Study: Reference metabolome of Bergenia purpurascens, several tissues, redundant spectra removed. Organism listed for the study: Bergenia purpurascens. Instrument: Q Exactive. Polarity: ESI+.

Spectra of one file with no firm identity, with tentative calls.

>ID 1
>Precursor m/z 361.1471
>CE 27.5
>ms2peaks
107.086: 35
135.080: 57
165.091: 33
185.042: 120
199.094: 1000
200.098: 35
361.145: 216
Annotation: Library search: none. Ranked ion formulas (unconfirmed): C14H26NaO9+, score 0.71. The first would be C14H26O9 as [M+Na]+. If C14H26NaO9+: peaks explained: 199.094 C8H16NaO4+, 185.042 C6H10NaO5+, 135.080 C9H11O+. Mass differences fit C6H10O5 to 199.094.

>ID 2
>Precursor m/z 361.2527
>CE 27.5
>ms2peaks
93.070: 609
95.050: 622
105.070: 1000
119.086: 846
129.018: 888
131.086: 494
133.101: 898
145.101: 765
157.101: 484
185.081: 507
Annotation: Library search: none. No formula scored well. By mass alone: 157.101 C12H13+, 145.101 C11H13+, 133.101 C10H13+, 131.086 C10H11+, 129.018 C5H5O4+, 119.086 C9H11+, 105.070 C8H9+, 95.050 C6H7O+, 93.070 C7H9+.

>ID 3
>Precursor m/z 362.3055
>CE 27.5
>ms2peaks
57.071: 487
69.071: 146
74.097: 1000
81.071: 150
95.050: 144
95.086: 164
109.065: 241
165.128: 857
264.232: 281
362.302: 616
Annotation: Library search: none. No formula scored well. By mass alone: 165.128 C11H17O+, 109.065 C7H9O+, 95.086 C7H11+, 95.050 C6H7O+.
